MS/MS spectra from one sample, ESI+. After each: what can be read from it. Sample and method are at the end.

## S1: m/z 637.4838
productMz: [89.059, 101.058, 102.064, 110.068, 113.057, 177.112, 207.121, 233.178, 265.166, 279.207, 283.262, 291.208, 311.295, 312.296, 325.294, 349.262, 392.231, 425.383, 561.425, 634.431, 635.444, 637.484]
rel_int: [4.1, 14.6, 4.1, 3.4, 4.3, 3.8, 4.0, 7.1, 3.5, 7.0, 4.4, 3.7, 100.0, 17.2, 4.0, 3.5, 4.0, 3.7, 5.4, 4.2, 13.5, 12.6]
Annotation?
Best ion formula, uncertain: C34H69O10+. This ion alone may not settle the call. tR 479 s.
Peak assignments: 637.484 C34H69O10+ (precursor); 311.295 C20H39O2+; 283.262 C18H35O2+

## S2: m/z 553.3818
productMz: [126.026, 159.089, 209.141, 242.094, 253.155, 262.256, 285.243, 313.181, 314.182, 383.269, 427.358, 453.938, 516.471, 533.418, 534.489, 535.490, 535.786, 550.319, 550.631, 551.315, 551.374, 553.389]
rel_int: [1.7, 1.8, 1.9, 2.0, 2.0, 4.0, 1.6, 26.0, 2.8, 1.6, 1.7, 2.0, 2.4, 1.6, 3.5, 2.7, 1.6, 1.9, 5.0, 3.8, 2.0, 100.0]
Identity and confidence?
Tentatively vitamin e succinate, Cc1c(C)c2c(c(C)c1OC(=O)CCC(=O)O)CCC(C)(CCCC(C)CCCC(C)CCCC(C)C)O2 or a related isomer (C33H54O5, [M+Na]+). A better scan would help confirm this. tR 536 s.
Ranked candidates for C33H54O5 [M+Na]+: vitamin e succinate, Cc1c(C)c2c(c(C)c1OC(=O)CCC(=O)O)CCC(C)(CCCC(C)CCCC(C)CCCC(C)C)O2: 0.55; not listed: 0.45
Peak assignments: 553.389 C33H54NaO5+ (precursor); 427.358 C29H47O2+; 313.181 C20H25O3+; 285.243 C17H33O3+; 253.155 C16H22NaO+

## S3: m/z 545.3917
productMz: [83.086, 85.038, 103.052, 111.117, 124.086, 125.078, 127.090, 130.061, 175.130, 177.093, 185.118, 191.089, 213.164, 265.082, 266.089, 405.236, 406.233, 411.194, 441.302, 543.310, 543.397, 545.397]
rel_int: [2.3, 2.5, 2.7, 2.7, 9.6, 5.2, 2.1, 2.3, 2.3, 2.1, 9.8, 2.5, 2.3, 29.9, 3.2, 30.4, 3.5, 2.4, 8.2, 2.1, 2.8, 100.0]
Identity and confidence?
Fragments with one fitting formula: 111.117 C8H15+, 83.086 C6H11+. tR 510 s.

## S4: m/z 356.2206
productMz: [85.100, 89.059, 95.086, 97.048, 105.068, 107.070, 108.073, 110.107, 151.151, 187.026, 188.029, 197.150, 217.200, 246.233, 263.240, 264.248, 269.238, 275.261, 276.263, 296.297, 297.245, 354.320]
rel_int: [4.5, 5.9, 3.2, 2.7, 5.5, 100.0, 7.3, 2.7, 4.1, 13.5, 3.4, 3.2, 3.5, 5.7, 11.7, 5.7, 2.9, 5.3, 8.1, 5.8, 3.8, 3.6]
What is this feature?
Best ion formula, uncertain: C22H30NO3+. tR 352 s.
Peak assignments: 107.070 C4H11O3+; 85.100 C6H13+

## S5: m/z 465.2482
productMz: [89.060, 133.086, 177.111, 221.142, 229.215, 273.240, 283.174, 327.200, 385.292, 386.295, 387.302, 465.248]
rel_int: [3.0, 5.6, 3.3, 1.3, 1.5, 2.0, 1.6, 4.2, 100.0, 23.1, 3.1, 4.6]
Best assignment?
C20H42NaO8S+; most likely C20H42O8S as [M+Na]+. No structure assigned. tR 358 s.
Ranked candidates for C20H42O8S [M+Na]+: CCCCCCCCCCCCOCCOCCOCCOCCOS(=O)(=O)O: 0.23; not listed: 0.77
Peak assignments: 465.248 C20H42NaO8S+ (precursor); 385.292 C20H42NaO5+ (SO3 lost); 133.086 C6H13O3+

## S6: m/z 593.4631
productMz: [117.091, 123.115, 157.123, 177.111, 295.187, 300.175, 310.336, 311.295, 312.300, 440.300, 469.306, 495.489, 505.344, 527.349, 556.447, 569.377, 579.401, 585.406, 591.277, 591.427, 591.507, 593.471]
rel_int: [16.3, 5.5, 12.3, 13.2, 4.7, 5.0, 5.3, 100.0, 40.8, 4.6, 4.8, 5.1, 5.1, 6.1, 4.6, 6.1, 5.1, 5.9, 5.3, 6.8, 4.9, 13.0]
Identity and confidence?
Best ion formula, uncertain: C32H65O9+. This ion alone may not settle the call. tR 480 s.
Peak assignments: 311.295 C20H39O2+; 157.123 C9H17O2+; 117.091 C6H13O2+

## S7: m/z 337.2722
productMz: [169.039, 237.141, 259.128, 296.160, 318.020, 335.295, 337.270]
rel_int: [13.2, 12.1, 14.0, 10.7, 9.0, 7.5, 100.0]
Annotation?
Best ion formula, uncertain: C19H38NaO3+. This ion alone may not settle the call. tR 467 s.

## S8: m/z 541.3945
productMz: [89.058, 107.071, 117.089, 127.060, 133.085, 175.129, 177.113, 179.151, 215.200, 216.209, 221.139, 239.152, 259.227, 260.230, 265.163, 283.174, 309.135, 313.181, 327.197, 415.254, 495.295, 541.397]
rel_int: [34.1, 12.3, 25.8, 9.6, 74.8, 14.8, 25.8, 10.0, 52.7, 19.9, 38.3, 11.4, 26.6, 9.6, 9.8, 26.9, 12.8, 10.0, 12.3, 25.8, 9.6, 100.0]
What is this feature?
Best ion formula, uncertain: C27H57O10+. tR 338 s.
Ranked candidates for C27H56O10 [M+H]+: CCCCCCCCCOCCOCCOCCOCCOCCOCCOCCOCCOCCO: 0.10; not listed: 0.90
Peak assignments: 541.397 C27H57O10+ (precursor); 415.254 C18H39O10+; 283.174 C12H27O7+; 265.163 C12H25O6+; 259.227 C15H31O3+; 221.139 C10H21O5+; 215.200 C13H27O2+; 177.113 C8H17O4+; 133.085 C6H13O3+; 107.071 C4H11O3+

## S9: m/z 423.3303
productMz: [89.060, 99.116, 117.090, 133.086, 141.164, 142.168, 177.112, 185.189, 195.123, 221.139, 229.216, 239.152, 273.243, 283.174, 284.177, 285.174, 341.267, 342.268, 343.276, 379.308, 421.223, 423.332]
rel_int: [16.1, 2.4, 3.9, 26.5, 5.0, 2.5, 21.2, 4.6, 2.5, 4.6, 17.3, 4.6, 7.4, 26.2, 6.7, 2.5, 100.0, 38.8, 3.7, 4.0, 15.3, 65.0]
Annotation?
Tentatively CCCCCCCCCCOCCOCCOCCOCCOCCOCCO or a related isomer (C22H46O7, [M+H]+). tR 357 s.
Ranked candidates for C22H46O7 [M+H]+: CCCCCCCCCCOCCOCCOCCOCCOCCOCCO: 0.51; CC(C)CCCCCCCOCCOCCOCCOCCOCCOCCO: 0.03; not listed: 0.46
Peak assignments: 423.332 C22H47O7+ (precursor); 379.308 C20H43O6+ (C2H4O lost); 341.267 C20H37O4+ (C2H10O3 lost); 283.174 C12H27O7+; 273.243 C16H33O3+; 229.216 C14H29O2+; 221.139 C10H21O5+; 185.189 C12H25O+; 177.112 C8H17O4+; 141.164 C10H21+; 133.086 C6H13O3+; 89.060 C4H9O2+

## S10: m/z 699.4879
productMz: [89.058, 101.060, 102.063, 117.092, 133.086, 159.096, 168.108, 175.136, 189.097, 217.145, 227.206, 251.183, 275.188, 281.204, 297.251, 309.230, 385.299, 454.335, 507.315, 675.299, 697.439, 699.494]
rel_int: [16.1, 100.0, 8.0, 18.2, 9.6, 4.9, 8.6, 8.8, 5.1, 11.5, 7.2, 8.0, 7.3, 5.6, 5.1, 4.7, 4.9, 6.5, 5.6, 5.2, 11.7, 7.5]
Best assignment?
Fragments with one fitting formula: 117.092 C6H13O2+, 89.058 C4H9O2+. tR 362 s.

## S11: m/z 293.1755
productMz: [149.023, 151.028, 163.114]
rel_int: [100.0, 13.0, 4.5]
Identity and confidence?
Best ion formula, uncertain: C17H25O4+. Likely class: Benzene and substituted derivatives. Possibly formed in the source. tR 520 s.
Peak assignments: 149.023 C8H5O3+

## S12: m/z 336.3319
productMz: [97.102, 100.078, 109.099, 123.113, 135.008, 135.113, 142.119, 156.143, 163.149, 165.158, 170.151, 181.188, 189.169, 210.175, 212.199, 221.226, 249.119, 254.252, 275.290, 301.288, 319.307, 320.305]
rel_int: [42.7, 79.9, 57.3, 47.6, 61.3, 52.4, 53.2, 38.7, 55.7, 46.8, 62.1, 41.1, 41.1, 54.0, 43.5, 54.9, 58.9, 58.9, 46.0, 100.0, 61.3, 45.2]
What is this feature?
Precursor loses NH3 to 319.307. Fragments with one fitting formula: 97.102 C7H13+. tR 408 s.

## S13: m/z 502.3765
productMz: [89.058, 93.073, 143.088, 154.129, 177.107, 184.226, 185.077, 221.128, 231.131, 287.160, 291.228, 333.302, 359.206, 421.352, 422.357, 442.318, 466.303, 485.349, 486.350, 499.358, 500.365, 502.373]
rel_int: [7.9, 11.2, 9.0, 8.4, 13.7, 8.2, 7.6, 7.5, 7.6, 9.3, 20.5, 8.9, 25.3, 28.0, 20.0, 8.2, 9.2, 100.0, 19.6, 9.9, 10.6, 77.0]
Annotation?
Best ion formula, uncertain: C27H52NO7+. A better scan would help confirm this. tR 387 s.
Ranked candidates for C27H48O7 [M+NH4]+: CCCCCCCCCc1ccc(OCCOCCOCCOCCOCCOCCO)cc1: 0.28; CCCCCCCCCc1ccccc1OCCOCCOCCOCCOCCOCCO: 0.20; not listed: 0.52
Peak assignments: 502.373 C27H52NO7+ (precursor); 485.349 C27H49O7+ (NH3 lost); 442.318 C24H44NO6+ (C3H8O lost); 421.352 C23H49O6+ (C4H3NO lost); 359.206 C18H31O7+

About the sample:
Organism: Homo sapiens
Instrument: maXis
Preparation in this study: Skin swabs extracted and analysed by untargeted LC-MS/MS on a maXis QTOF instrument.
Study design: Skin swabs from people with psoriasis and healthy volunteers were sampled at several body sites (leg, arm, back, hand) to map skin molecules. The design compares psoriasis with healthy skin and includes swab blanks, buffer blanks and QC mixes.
Material: skin swab
Clinical group: healthy
Data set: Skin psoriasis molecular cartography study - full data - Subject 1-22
Keywords: Skin, Psoriasis
Repository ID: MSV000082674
